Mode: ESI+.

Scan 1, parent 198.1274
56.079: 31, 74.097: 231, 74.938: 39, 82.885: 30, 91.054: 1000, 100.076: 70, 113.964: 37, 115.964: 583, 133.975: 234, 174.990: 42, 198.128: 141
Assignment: The ion is C14H16N+. Retention time: 8.9 min.

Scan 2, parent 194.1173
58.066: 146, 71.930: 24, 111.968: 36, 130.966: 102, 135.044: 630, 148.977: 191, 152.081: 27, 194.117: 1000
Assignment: The ion is C11H16NO2+. This scan alone may not settle the call. Retention time: 8.9 min.
Fragment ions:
- 58.066 = C3H8N+
- 135.044 = C8H7O2+ (C3H9N lost)
- 194.117 = precursor
Candidates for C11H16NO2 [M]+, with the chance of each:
- (4-carboxyphenyl)methyl-trimethylazanium, C[N+](C)(C)Cc1ccc(C(=O)O)cc1, p=47%
- something else, p=53%

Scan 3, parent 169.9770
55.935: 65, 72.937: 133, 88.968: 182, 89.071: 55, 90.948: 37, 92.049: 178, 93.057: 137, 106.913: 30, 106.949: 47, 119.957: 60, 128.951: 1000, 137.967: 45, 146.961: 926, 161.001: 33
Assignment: Reads as inorganic or metal-containing ion. Retention time: 8.9 min.

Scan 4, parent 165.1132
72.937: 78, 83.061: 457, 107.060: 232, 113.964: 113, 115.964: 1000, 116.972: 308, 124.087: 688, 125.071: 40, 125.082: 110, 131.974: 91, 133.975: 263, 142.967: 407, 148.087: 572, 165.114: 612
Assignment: Ion formula probably C8H13N4+. Retention time: 8.9 min.

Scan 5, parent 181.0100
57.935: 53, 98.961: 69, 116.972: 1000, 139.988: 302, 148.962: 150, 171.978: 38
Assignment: Reads as inorganic or metal-containing ion. Retention time: 9.0 min.

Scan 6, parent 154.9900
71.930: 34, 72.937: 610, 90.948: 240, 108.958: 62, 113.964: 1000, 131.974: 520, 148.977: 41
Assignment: Reads as inorganic or metal-containing ion. Retention time: 9.0 min.

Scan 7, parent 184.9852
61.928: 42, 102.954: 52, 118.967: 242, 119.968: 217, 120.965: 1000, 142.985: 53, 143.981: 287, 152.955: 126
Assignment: Reads as inorganic or metal-containing ion. Retention time: 9.0 min.

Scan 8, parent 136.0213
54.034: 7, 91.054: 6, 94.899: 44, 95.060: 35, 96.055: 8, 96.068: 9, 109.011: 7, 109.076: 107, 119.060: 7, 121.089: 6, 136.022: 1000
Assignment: Ion formula probably C7H6NS+. The call may need more than this one scan. Retention time: 9.0 min.

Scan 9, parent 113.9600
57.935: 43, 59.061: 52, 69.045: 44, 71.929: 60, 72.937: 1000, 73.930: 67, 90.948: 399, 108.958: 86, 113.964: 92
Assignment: Reads as inorganic or metal-containing ion. Retention time: 9.0 min.

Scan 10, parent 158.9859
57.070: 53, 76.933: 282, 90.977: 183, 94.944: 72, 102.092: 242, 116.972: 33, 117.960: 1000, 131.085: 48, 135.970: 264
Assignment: Reads as inorganic or metal-containing ion. Retention time: 9.0 min.

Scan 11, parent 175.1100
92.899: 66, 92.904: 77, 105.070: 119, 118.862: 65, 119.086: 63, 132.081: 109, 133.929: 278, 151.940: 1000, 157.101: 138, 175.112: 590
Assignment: Fragments with one fitting formula: 157.101 C12H13+, 119.086 C9H11+, 105.070 C8H9+. Retention time: 9.0 min.

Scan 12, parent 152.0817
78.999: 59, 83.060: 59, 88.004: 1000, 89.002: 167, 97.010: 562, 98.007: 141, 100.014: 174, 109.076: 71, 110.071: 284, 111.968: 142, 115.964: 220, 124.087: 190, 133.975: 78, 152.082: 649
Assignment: Ion formula probably C7H10N3O+. Retention time: 9.1 min.

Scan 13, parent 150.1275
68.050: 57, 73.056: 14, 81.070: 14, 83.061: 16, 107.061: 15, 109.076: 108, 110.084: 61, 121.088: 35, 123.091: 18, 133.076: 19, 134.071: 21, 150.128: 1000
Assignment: The ion is C10H16N+. Retention time: 9.1 min.

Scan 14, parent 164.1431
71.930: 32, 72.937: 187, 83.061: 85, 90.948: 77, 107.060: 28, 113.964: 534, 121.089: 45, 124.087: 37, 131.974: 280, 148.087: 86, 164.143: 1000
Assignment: Reads as inorganic or metal-containing ion. This scan alone may not settle the call. Retention time: 9.1 min.

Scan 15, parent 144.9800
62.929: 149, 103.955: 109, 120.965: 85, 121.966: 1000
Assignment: Reads as inorganic or metal-containing ion. This scan alone may not settle the call. Retention time: 9.1 min.

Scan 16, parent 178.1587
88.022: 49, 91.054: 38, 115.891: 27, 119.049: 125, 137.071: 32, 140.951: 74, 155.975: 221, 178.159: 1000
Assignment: Ion formula probably C12H20N+. This scan alone may not settle the call. Retention time: 9.2 min.

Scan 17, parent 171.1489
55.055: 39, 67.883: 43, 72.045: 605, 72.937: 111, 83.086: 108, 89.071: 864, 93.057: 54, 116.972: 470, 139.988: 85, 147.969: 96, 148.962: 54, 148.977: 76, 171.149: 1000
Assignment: Tentatively 3-Cyclohexyl-1,1-dimethylurea, CN(C)C(=O)NC1CCCCC1 (C9H18N2O, [M+H]+). Retention time: 9.3 min.
Fragment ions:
- 55.055 = C4H7+
- 72.045 = C3H6NO+ (C6H13N lost)
- 83.086 = C6H11+ (C3H8N2O lost)
- 89.071 = C3H9N2O+ (C6H10 lost)
- 171.149 = precursor
Candidates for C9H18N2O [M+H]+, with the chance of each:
- 3-Cyclohexyl-1,1-dimethylurea, CN(C)C(=O)NC1CCCCC1, p=51%
- something else, p=49%

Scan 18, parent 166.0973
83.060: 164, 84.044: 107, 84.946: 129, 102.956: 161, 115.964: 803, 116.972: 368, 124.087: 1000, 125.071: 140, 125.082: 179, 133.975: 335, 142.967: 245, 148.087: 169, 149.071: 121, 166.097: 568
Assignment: The ion is C8H12N3O+. This scan alone may not settle the call. Retention time: 9.3 min.

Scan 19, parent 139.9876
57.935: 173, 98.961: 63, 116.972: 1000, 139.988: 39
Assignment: Reads as inorganic or metal-containing ion. Retention time: 9.3 min.

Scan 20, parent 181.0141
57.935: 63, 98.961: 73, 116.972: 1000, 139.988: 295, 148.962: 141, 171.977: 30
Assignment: Reads as inorganic or metal-containing ion. Retention time: 9.5 min.

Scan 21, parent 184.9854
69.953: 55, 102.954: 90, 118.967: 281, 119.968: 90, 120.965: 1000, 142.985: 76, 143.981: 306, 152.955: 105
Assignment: Reads as inorganic or metal-containing ion. Retention time: 9.5 min.

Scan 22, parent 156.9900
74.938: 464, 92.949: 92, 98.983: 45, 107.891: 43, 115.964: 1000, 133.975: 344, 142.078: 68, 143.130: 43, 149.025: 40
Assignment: Reads as inorganic or metal-containing ion. Retention time: 9.5 min.

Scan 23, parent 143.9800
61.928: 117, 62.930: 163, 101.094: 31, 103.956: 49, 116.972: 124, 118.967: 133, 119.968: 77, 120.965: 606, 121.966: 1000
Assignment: Reads as inorganic or metal-containing ion. Retention time: 9.6 min.

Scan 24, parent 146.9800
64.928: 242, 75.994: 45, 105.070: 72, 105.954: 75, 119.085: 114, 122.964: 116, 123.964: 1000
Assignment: Reads as inorganic or metal-containing ion. Retention time: 9.7 min.

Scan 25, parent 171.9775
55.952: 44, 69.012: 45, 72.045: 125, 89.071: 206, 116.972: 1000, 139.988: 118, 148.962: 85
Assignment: No confident match or formula. Retention time: 9.7 min.

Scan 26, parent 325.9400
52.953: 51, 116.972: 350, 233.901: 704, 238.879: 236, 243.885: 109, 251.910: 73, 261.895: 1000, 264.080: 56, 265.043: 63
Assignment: Reads as inorganic or metal-containing ion. Retention time: 9.7 min.

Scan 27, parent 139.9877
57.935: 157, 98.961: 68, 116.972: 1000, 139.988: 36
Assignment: Reads as inorganic or metal-containing ion. Retention time: 9.8 min.

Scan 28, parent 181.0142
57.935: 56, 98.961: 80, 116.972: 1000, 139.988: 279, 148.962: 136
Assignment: Reads as inorganic or metal-containing ion. Retention time: 10.0 min.

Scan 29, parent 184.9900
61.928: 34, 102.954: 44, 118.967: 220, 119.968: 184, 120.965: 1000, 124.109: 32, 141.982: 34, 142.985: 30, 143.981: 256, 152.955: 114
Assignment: Reads as inorganic or metal-containing ion. Retention time: 10.0 min.

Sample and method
Organism: Homo sapiens
Instrument: Q Exactive
Study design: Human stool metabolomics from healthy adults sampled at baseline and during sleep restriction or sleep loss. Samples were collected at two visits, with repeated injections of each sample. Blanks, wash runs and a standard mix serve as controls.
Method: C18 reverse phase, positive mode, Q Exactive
Time: visit 1
Material: stool
Extract: ethanol-water (9:1)
Treatment: sleep restriction/sleep loss
Data set: ONR Primary - Stool
Tags: metabolomics, GNPS, Humans, Sleep
